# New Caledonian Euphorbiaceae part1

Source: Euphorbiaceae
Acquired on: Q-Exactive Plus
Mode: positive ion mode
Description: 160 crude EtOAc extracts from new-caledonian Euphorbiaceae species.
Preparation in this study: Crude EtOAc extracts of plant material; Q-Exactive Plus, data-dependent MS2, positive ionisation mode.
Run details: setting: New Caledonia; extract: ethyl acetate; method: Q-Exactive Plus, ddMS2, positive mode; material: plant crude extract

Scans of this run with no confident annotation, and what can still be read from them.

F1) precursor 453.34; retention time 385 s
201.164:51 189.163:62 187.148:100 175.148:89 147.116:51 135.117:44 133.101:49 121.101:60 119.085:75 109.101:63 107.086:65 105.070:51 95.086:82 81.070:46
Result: Small ions: 119.085 C9H11+, 109.101 C8H13+, 107.086 C8H11+, 105.070 C8H9+, 95.086 C7H11+, 81.070 C6H9+. No formula scored well. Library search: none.

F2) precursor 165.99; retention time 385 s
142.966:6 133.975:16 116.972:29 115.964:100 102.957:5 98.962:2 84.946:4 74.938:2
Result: Reads as inorganic or metal-containing ion.

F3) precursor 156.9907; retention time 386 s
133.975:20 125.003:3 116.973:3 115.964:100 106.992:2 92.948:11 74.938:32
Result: Reads as inorganic or metal-containing ion.

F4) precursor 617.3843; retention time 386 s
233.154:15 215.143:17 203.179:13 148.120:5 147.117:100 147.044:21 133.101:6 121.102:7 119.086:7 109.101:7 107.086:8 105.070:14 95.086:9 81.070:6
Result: Small ions: 119.086 C9H11+, 109.101 C8H13+, 107.086 C8H11+, 105.070 C8H9+, 95.086 C7H11+, 81.070 C6H9+. No formula scored well. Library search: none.

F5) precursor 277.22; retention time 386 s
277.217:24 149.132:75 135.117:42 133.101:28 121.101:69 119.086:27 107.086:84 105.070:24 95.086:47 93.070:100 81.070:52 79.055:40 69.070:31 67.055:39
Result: Small ions: 69.070 C5H9+, 67.055 C5H7+. No formula scored well. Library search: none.

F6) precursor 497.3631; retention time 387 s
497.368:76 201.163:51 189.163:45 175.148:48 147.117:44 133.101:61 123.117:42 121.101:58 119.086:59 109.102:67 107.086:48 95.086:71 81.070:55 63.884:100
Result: Small ions: 119.086 C9H11+, 109.102 C8H13+, 107.086 C8H11+, 95.086 C7H11+, 81.070 C6H9+. No formula scored well. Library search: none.

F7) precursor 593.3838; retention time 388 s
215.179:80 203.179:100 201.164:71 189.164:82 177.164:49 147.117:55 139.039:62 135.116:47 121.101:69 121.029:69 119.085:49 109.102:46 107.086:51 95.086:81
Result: Small ions: 119.085 C9H11+, 109.102 C8H13+, 107.086 C8H11+, 95.086 C7H11+. No formula scored well. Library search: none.

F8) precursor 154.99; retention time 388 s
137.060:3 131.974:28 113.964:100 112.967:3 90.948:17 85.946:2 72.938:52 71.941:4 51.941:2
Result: Reads as inorganic or metal-containing ion.

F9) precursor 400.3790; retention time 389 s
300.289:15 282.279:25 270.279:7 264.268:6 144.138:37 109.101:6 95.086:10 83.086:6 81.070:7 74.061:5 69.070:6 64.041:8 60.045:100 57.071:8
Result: Small ions: 109.101 C8H13+, 95.086 C7H11+, 83.086 C6H11+, 81.070 C6H9+, 74.061 C3H8NO+, 69.070 C5H9+, 60.045 C2H6NO+, 57.071 C4H9+. No formula scored well. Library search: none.

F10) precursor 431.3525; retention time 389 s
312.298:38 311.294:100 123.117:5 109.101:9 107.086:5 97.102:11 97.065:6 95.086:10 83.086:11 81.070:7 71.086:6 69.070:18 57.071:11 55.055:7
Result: Small ions: 109.101 C8H13+, 107.086 C8H11+, 97.102 C7H13+, 97.065 C6H9O+, 95.086 C7H11+, 83.086 C6H11+, 81.070 C6H9+, 71.086 C5H11+, 69.070 C5H9+, 57.071 C4H9+, 55.055 C4H7+. No formula scored well. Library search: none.

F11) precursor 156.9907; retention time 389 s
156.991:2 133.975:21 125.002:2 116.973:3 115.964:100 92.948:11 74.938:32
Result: Reads as inorganic or metal-containing ion.

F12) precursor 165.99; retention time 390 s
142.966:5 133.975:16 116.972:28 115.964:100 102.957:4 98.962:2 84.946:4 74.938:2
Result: Reads as inorganic or metal-containing ion.

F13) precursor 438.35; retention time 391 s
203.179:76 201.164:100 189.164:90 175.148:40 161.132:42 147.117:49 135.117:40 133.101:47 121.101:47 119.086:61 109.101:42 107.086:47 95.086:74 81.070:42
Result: Small ions: 161.132 C12H17+, 119.086 C9H11+, 109.101 C8H13+, 107.086 C8H11+, 95.086 C7H11+, 81.070 C6H9+. No formula scored well. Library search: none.

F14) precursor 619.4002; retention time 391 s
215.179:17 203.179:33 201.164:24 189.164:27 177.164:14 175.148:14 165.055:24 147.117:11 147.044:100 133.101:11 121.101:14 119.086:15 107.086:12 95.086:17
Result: Small ions: 119.086 C9H11+, 107.086 C8H11+, 95.086 C7H11+. No formula scored well. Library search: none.

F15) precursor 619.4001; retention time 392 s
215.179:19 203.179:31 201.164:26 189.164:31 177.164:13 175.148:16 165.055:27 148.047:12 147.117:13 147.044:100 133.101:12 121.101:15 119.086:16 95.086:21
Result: Small ions: 119.086 C9H11+, 95.086 C7H11+. No formula scored well. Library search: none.

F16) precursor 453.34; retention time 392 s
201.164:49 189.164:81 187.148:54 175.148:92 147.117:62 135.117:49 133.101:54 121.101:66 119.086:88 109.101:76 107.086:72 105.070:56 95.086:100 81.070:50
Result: Small ions: 119.086 C9H11+, 109.101 C8H13+, 107.086 C8H11+, 105.070 C8H9+, 95.086 C7H11+, 81.070 C6H9+. No formula scored well. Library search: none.

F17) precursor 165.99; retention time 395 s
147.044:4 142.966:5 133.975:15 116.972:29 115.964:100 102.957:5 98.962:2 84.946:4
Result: Reads as inorganic or metal-containing ion.

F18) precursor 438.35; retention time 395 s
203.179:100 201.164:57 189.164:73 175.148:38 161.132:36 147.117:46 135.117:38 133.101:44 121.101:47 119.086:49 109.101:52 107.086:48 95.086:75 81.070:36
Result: Small ions: 161.132 C12H17+, 119.086 C9H11+, 109.101 C8H13+, 107.086 C8H11+, 95.086 C7H11+, 81.070 C6H9+. No formula scored well. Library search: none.

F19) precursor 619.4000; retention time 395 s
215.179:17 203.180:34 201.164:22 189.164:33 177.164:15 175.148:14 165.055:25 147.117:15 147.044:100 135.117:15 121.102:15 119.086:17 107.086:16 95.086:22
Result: Small ions: 119.086 C9H11+, 107.086 C8H11+, 95.086 C7H11+. No formula scored well. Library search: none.

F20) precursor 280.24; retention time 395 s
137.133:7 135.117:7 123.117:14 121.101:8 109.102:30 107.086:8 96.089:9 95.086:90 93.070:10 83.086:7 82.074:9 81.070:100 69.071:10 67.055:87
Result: Small ions: 137.133 C10H17+, 109.102 C8H13+, 107.086 C8H11+, 95.086 C7H11+, 93.070 C7H9+, 83.086 C6H11+, 81.070 C6H9+, 69.071 C5H9+, 67.055 C5H7+. No formula scored well. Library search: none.

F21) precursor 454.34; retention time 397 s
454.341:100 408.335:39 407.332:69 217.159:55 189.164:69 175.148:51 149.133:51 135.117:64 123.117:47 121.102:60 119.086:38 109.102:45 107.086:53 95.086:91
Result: Ion formula C30H45O3+; adduct and structure open. The selected precursor is its M+1 isotope peak.

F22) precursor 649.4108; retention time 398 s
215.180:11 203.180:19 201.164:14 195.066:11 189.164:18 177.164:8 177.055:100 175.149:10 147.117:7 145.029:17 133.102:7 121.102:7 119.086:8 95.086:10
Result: Small ions: 119.086 C9H11+, 95.086 C7H11+. No formula scored well. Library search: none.

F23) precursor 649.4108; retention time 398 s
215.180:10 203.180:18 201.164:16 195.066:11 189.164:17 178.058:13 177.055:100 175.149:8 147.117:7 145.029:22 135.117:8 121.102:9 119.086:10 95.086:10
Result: Small ions: 119.086 C9H11+, 95.086 C7H11+. No formula scored well. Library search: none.

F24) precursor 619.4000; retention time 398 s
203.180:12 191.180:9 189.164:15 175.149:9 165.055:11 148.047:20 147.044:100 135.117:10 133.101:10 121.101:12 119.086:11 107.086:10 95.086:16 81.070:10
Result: Small ions: 119.086 C9H11+, 107.086 C8H11+, 95.086 C7H11+, 81.070 C6H9+. No formula scored well. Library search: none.

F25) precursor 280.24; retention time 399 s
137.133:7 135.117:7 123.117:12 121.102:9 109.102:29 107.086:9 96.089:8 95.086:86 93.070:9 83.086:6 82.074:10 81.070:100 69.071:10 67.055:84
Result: Small ions: 137.133 C10H17+, 109.102 C8H13+, 107.086 C8H11+, 95.086 C7H11+, 93.070 C7H9+, 83.086 C6H11+, 81.070 C6H9+, 69.071 C5H9+, 67.055 C5H7+. No formula scored well. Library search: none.

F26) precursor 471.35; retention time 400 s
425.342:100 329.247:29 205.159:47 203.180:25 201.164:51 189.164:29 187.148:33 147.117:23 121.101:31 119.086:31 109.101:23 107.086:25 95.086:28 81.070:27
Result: Small ions: 119.086 C9H11+, 109.101 C8H13+, 107.086 C8H11+, 95.086 C7H11+, 81.070 C6H9+. No formula scored well. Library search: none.

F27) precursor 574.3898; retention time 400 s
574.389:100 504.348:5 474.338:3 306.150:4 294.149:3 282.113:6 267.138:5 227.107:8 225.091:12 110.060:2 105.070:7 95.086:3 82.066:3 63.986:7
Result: Small ions: 110.060 C6H8NO+, 105.070 C8H9+, 95.086 C7H11+, 82.066 C5H8N+. No formula scored well. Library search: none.

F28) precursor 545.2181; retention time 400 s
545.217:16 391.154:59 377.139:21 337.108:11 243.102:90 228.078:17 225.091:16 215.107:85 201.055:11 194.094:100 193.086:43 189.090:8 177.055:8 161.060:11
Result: No formula scored well. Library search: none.

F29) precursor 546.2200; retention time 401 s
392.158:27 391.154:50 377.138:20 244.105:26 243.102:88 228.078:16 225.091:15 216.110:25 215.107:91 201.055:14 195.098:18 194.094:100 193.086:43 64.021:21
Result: No formula scored well. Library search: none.
